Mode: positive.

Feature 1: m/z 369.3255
low (≤ 5 %): 135.117 [C10H15+] / 147.117 [C11H15+] / 164.143 [C11H18N+] / 171.939 / 190.158 [C13H20N+] / 193.178 / 204.175 [C14H22N+] / 251.847 / 312.269 [C22H34N+ (C3H7N lost)] / 326.284 [C23H36N+ (C2H5N lost)] | mid (5–20 %): 121.101 [C9H13+] / 178.159 [C12H20N+] / 192.174 [C13H22N+] | top (> 50 %): 369.326 [C25H41N2+ (precursor)]
Result: Ion C25H41N2+, likely [M+H]+ of C25H40N2; structure open. RT = 392 s.
Structure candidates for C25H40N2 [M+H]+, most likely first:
  Haliclonadiamine, C1=CC2C(CC3CCCCC32)NCCCNC2CC3CCCCC3C2C=C1, p=0.13
  something else, p=0.87

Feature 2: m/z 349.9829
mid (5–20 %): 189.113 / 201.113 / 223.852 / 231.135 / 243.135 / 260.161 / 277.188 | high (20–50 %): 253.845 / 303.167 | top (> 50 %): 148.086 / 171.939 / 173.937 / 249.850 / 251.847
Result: Small ions: 148.086 C8H10N3+. Formula: undetermined. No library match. RT = 399 s

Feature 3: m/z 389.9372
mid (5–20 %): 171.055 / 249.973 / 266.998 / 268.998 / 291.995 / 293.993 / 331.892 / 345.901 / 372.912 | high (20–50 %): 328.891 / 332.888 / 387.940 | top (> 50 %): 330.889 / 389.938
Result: Likely inorganic or metal-containing ion. RT = 315 s

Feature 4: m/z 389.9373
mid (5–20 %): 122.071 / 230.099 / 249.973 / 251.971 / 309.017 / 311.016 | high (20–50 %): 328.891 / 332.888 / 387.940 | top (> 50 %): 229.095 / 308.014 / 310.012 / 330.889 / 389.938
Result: Likely inorganic or metal-containing ion. A better scan would help confirm this. RT = 286 s

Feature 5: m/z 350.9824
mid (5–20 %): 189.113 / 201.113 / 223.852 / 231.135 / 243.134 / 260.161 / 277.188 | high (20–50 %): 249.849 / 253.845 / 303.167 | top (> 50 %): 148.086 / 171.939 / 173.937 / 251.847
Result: Small ions: 148.086 C8H10N3+. Formula: undetermined. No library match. RT = 403 s

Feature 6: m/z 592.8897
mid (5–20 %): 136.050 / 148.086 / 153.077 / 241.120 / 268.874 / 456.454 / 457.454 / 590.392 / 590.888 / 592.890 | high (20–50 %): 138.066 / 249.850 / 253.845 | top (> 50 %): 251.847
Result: Small ions: 138.066 C6H8N3O+. Formula: undetermined. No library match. RT = 488 s

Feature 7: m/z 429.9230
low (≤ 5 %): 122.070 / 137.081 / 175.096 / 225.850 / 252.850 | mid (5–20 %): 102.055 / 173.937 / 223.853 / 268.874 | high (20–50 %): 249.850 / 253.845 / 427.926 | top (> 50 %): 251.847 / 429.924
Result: Likely inorganic or metal-containing ion. RT = 381 s

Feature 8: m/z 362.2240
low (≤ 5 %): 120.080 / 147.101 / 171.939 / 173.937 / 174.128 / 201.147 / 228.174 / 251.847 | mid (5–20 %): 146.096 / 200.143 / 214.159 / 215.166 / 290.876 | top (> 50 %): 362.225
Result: Small ions: 174.128 C12H16N+, 146.096 C10H12N+, 120.080 C8H10N+. Candidate ion formulas, none certain: C21H33NO2P+, score 0.64; C23H28N3O+, score 0.11. If right, neutral C21H32NO2P, [M+H]+. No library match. RT = 406 s

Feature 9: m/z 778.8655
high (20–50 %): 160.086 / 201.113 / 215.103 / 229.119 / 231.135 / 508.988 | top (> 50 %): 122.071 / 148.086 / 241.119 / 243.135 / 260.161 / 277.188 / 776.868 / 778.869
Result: Small ions: 160.086 C9H10N3+, 148.086 C8H10N3+, 122.071 C6H8N3+. Formula: undetermined. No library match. RT = 389 s

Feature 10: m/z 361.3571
low (≤ 5 %): 93.070 [C7H9+] / 121.101 [C9H13+] | mid (5–20 %): 72.081 [C4H10N+] / 81.070 [C6H9+] / 84.081 [C5H10N+] / 95.085 [C7H11+] / 107.086 [C8H11+] / 109.101 [C8H13+] / 130.087 / 135.117 [C10H15+] / 149.133 [C11H17+] / 251.847 | top (> 50 %): 361.358 [C24H45N2+ (precursor)]
Result: Ion C24H45N2+, likely [M+H]+ of C24H44N2; structure open. RT = 484 s

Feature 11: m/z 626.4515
low (≤ 5 %): 98.096 [C6H12N+] / 222.185 [C14H24NO+] / 249.850 / 251.848 / 253.846 / 279.243 [C17H31N2O+] / 284.200 [C19H26NO+] / 590.432 [C37H56N3O3+ (2 H2O lost)] / 591.435 / 610.451 / 623.033 | mid (5–20 %): 608.443 [C37H58N3O4+ (H2O lost)] / 609.446 | top (> 50 %): 626.453 [C37H60N3O5+ (precursor)]
Result: Ion formula probably C37H60N3O5+. RT = 455 s

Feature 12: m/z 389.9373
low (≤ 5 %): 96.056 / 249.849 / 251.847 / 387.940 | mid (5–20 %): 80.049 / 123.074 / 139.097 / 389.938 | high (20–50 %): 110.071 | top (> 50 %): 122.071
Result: Small ions: 139.097 C6H11N4+, 122.071 C6H8N3+, 110.071 C5H8N3+, 80.049 C5H6N+. Formula: undetermined. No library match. RT = 349 s

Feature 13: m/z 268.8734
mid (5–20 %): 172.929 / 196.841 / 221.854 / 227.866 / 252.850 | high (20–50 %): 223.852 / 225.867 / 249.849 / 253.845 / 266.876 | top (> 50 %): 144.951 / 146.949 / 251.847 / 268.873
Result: Likely inorganic or metal-containing ion. RT = 348 s

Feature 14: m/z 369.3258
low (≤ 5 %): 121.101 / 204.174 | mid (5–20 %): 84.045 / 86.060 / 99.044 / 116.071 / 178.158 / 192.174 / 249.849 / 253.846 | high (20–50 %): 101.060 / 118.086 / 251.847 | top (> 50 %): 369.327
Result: Composition C25H41N2+; not identified further. A better scan would help confirm this. Some main peaks are unassigned, so the spectrum may be mixed. RT = 427 s

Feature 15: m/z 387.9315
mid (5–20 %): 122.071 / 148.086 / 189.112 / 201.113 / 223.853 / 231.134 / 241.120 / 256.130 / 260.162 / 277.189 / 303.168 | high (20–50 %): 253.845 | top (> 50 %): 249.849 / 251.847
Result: Small ions: 148.086 C8H10N3+, 122.071 C6H8N3+. Formula: undetermined. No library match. RT = 488 s

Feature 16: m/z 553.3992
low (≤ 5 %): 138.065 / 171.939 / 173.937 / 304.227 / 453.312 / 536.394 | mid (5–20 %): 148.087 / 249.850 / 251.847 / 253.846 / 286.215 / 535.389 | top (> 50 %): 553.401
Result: Composition C34H53N2O4+; not identified further. A better scan would help confirm this. RT = 484 s

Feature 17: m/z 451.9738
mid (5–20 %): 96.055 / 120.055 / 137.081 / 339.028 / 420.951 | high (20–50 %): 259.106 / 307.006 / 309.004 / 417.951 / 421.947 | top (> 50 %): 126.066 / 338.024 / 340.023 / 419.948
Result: Neutral losses: CH4O to 419.948. Small ions: 126.066 C5H8N3O+, 120.055 C6H6N3+, 96.055 C4H6N3+. Formula: undetermined. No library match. RT = 329 s

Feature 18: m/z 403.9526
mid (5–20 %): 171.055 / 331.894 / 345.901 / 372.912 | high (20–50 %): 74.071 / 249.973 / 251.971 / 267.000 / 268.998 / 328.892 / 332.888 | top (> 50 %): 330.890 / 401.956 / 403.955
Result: Likely inorganic or metal-containing ion. RT = 283 s

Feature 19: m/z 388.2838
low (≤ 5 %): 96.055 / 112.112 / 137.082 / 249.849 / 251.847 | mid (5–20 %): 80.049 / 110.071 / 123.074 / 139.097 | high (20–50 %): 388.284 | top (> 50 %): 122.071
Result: Composition C24H38NO3+; not identified further. A better scan would help confirm this. Some main peaks are unassigned, so the spectrum may be mixed. RT = 339 s

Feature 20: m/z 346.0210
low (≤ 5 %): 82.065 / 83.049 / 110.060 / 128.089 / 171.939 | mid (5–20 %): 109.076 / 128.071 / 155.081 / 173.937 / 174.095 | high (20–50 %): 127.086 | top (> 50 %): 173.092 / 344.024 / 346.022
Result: Ion formula probably C12H15BrN3O4+. The selected precursor is its M+2 isotope peak. RT = 292 s

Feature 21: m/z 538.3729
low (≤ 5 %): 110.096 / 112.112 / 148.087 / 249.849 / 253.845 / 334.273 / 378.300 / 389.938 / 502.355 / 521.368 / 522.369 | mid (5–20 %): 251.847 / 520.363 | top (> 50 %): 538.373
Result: Neutral losses: H2O to 520.363. Small ions: 112.112 C7H14N+, 110.096 C7H12N+. Formula: undetermined. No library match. RT = 414 s

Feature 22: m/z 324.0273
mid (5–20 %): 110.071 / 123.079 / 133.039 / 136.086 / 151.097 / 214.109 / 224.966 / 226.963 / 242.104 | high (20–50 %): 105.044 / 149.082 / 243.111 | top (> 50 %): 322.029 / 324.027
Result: Ion formula probably C12H13BrN5O+. The selected precursor is its M+2 isotope peak. RT = 334 s

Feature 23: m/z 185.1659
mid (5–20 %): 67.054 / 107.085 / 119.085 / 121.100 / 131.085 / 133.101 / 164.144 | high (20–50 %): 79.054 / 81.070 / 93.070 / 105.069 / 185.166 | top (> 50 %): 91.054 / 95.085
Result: Small ions: 95.085 C7H11+, 81.070 C6H9+, 67.054 C5H7+. Formula: undetermined. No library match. RT = 392 s

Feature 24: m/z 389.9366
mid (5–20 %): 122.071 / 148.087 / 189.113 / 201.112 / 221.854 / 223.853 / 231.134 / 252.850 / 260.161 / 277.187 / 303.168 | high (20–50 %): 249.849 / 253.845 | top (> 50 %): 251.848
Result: Small ions: 148.087 C8H10N3+, 122.071 C6H8N3+. Formula: undetermined. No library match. RT = 489 s

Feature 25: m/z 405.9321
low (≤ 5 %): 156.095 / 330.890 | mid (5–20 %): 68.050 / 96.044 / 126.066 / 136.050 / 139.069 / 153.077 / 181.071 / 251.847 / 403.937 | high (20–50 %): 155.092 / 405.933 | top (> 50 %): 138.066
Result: Small ions: 155.092 C6H11N4O+, 138.066 C6H8N3O+, 126.066 C5H8N3O+, 68.050 C4H6N+. Formula: undetermined. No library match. RT = 338 s

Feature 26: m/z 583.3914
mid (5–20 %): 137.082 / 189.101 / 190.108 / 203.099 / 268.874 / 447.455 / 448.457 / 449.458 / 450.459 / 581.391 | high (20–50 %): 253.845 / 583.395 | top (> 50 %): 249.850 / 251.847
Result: Formula: undetermined. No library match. RT = 486 s

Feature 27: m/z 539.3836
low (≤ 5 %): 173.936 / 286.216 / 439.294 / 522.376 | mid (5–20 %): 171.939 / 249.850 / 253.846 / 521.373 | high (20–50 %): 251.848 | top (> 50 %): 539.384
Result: Ion formula probably C33H51N2O4+. A better scan would help confirm this. RT = 469 s

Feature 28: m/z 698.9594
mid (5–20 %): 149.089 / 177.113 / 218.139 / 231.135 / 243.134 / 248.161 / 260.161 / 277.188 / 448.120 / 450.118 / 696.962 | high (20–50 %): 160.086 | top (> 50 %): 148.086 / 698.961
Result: Ion formula probably C22H24Br3N10O2+. The selected precursor is its M+2 isotope peak. RT = 370 s

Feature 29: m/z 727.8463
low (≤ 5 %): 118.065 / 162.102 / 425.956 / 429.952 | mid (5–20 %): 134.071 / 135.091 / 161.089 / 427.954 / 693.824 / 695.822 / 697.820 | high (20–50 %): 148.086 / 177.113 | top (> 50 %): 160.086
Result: Neutral losses: CH4O to 695.822. Small ions: 160.086 C9H10N3+, 148.086 C8H10N3+, 135.091 C8H11N2+, 134.071 C7H8N3+. Formula: undetermined. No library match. RT = 440 s

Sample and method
Sample origin: Agelas (sponge)
Preparation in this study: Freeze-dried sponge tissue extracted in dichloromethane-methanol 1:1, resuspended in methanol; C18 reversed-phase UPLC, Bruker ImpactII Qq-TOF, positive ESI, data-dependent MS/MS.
Run details: extract: dichloromethane-methanol (1:1); material: frozen sponge tissue; setting: Solomon Islands; method: C18 reversed phase, positive ESI, Bruker ImpactII Qq-TOF
Study: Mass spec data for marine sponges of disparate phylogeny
